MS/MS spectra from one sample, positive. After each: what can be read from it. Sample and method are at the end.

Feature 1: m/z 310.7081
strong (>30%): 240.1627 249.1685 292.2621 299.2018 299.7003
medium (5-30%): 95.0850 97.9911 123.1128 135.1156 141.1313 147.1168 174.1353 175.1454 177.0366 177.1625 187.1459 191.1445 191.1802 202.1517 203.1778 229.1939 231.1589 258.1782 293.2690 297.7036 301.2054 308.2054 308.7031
Fragments with one fitting formula: 95.0850 C7H11+. Retention time: 515 s.

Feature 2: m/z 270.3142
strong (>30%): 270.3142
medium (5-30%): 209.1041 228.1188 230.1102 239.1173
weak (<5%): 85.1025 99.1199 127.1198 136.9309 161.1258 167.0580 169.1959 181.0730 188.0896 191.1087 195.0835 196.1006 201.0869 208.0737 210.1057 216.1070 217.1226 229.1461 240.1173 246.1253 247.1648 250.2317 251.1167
Ion formula probably C18H40N+. Retention time: 523 s.

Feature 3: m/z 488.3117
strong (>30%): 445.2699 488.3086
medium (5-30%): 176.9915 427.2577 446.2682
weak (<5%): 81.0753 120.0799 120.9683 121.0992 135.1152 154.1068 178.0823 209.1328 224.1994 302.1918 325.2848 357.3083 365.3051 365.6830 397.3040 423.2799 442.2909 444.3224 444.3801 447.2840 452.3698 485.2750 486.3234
Tentatively the lipid LPE O-18:1 (C23H48NO6P, [M+Na]+). Estimated probability 0.52. Retention time: 521 s.
Annotated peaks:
- 120.0799 C8H10N+
- 120.9683 C2H2O4P+
- 135.1152 C10H15+
- 176.9915 C3H7NaO5P+
- 209.1328 C16H17+
- 224.1994 C14H26NO+
- 397.3040 C20H46O5P+
- 427.2577 C21H41NaO5P+
- 444.3224 C22H48NNaO4P+
- 445.2699 C21H43NaO6P+
- 488.3086 precursor

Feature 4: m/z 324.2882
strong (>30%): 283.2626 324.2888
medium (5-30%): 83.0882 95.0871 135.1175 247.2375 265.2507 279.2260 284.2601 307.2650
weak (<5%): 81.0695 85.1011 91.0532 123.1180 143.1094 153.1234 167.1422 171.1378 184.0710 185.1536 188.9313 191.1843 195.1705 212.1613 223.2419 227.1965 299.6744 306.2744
Composition C20H38NO2+; not identified further. This scan alone may not settle the call. Estimated probability 0.97. Retention time: 511 s.
Annotated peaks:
- 81.0695 C6H9+
- 85.1011 C6H13+
- 91.0532 C7H7+
- 135.1175 C10H15+
- 167.1422 C11H19O+
- 171.1378 C10H19O2+
- 185.1536 C11H21O2+
- 223.2419 C16H31+
- 265.2507 C18H33O+
- 283.2626 C18H35O2+
- 324.2888 precursor

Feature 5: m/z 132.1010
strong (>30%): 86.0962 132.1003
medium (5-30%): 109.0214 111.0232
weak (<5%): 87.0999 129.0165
Tentatively Leucine, CC(C)CC(N)C(=O)O or a related isomer (C6H13NO2, [M+H]+). Likely class: Carboxylic acids and derivatives. Estimated probability 0.64. Retention time: 518 s.
Ranked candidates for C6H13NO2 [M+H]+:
- 0.64 Leucine, CC(C)CC(N)C(=O)O
- 0.06 Isoleucine, CCC(C)C(N)C(=O)O
- 0.30 other
Annotated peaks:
- 86.0962 C5H12N+
- 132.1003 precursor

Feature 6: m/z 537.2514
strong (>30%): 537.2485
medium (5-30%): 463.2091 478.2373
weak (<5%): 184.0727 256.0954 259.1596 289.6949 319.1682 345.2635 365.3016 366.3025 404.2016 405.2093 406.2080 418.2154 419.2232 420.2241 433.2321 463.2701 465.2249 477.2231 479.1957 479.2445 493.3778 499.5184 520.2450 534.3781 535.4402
Ion formula probably C32H33N4O4+. This scan alone may not settle the call. Retention time: 524 s.

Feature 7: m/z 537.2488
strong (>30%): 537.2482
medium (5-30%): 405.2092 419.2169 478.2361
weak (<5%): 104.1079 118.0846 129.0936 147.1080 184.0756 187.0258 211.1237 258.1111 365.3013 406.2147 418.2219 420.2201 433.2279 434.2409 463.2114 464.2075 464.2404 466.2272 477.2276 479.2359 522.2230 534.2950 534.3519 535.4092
Ion formula probably C32H33N4O4+. This scan alone may not settle the call. Retention time: 522 s.

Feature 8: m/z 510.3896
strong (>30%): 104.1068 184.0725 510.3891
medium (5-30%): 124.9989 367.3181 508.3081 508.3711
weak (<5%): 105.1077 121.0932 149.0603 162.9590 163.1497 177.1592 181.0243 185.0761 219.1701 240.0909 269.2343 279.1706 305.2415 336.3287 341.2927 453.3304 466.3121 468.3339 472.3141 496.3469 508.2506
C26H57NO6P+; most likely C26H56NO6P as [M+H]+. No structure assigned. Likely class: Glycerophospholipids. Estimated probability 0.86. Retention time: 524 s.
Annotated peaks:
- 104.1068 C5H14NO+
- 124.9989 C2H6O4P+
- 149.0603 C9H9O2+
- 181.0243 C5H10O5P+
- 184.0725 C5H15NO4P+
- 367.3181 C23H43O3+
- 453.3304 C23H50O6P+
- 510.3891 precursor

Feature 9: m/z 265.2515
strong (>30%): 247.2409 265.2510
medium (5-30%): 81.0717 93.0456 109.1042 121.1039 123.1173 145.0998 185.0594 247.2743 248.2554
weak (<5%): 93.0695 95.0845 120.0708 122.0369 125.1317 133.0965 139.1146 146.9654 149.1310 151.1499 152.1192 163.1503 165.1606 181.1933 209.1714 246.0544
Composition C18H33O+; not identified further. Retention time: 513 s.

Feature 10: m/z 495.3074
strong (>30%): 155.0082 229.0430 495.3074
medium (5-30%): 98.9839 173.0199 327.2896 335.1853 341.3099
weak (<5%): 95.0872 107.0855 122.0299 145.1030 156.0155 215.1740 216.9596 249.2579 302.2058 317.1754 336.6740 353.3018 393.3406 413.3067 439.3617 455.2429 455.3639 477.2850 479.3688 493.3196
Tentatively the lipid LPG O-18:2 (C24H47O8P, [M+H]+). This scan alone may not settle the call. Estimated probability 0.54. Retention time: 510 s.
Annotated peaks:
- 98.9839 H4O4P+
- 155.0082 C3H8O5P+
- 173.0199 C3H10O6P+
- 327.2896 C20H39O3+
- 495.3074 precursor

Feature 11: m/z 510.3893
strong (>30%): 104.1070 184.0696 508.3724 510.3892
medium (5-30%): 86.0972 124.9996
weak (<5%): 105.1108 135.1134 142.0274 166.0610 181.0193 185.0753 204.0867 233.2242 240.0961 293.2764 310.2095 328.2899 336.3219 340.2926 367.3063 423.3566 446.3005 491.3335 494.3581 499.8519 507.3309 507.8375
Composition C26H57NO6P+; not identified further. Retention time: 525 s.

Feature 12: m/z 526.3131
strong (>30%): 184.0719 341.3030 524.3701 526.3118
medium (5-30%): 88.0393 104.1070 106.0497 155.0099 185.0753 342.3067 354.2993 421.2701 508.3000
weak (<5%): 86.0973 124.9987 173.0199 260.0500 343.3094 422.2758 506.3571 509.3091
Composition C24H49NO9P+; not identified further. Likely class: Glycerophospholipids. Estimated probability 1.00. Retention time: 507 s.
Annotated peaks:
- 88.0393 C3H6NO2+
- 104.1070 C5H14NO+
- 106.0497 C3H8NO3+
- 124.9987 C2H6O4P+
- 155.0099 C3H8O5P+
- 184.0719 C5H15NO4P+
- 341.3030 C21H41O3+
- 354.2993 C21H40NO3+
- 421.2701 C21H42O6P+
- 508.3000 C24H47NO8P+
- 526.3118 precursor

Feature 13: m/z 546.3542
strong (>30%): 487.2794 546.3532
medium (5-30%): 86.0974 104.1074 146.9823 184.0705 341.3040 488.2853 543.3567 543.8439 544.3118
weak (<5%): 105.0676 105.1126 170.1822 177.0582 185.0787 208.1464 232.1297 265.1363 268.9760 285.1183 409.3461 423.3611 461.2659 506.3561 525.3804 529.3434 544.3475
Ion formula probably C26H54NNaO7P+. Likely class: Glycerophospholipids. Estimated probability 0.86. Retention time: 509 s.
Annotated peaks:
- 86.0974 C5H12N+
- 104.1074 C5H14NO+
- 341.3040 C21H41O3+
- 423.3611 C23H52O4P+
- 487.2794 C23H45NaO7P+
- 546.3532 precursor

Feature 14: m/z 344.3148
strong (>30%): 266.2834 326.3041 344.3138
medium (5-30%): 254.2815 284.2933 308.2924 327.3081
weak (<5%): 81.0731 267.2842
Likely the lipid Cer 20:0;O2 (C20H41NO3, [M+H]+). Estimated probability 0.89. Retention time: 521 s.
Annotated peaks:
- 254.2815 C17H36N+
- 266.2834 C18H36N+
- 284.2933 C18H38NO+
- 308.2924 C20H38NO+
- 326.3041 C20H40NO2+
- 344.3138 precursor

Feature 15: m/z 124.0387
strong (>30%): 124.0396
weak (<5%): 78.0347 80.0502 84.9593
Tentatively nicotinic acid, O=C(O)c1cccnc1 or a related isomer (C6H5NO2, [M+H]+). Likely class: Pyridines and derivatives. Estimated probability 0.67. Retention time: 523 s.
Ranked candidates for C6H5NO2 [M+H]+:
- 0.38 nicotinic acid, O=C(O)c1cccnc1
- 0.62 other
Annotated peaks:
- 78.0347 C5H4N+
- 80.0502 C5H6N+
- 124.0396 precursor

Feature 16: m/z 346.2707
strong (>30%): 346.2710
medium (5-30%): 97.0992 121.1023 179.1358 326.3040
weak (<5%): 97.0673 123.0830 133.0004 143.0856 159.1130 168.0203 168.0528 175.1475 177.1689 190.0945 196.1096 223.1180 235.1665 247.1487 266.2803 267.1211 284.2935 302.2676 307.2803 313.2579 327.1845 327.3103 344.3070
Ion formula probably C20H37NNaO2+. This scan alone may not settle the call. Retention time: 514 s.

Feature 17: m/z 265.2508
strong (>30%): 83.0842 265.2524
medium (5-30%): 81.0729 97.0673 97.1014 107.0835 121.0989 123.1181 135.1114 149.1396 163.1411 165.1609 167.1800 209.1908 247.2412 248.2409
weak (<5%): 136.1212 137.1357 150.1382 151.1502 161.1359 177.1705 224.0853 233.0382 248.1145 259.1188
C18H33O+; most likely C18H32O as [M+H]+. No structure assigned. Retention time: 511 s.

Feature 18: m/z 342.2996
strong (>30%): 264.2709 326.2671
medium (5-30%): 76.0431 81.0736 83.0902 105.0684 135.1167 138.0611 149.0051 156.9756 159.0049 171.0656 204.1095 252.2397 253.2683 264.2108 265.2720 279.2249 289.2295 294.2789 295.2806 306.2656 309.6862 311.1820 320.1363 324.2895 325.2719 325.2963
Ion formula probably C20H40NO3+. Retention time: 508 s.

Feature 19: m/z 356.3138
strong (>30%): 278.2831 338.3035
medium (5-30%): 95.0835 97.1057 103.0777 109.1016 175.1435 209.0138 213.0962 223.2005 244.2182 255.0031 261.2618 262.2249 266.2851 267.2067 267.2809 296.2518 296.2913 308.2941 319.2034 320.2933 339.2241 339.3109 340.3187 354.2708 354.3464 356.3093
Ion formula probably C21H42NO3+. This scan alone may not settle the call. Estimated probability 0.84. Retention time: 522 s.
Annotated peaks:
- 95.0835 C7H11+
- 109.1016 C8H13+
- 266.2851 C18H36N+
- 278.2831 C19H36N+
- 296.2913 C19H38NO+
- 308.2941 C20H38NO+
- 320.2933 C21H38NO+
- 338.3035 C21H40NO2+

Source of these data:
Source: Mus musculus
Mass spectrometer: maXis
Preparation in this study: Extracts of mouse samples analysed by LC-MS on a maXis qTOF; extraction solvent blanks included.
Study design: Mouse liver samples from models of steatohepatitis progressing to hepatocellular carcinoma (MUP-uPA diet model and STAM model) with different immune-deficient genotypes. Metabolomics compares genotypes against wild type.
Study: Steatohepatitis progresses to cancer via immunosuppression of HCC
Keywords: HCC, NAFLD, NASH
Repository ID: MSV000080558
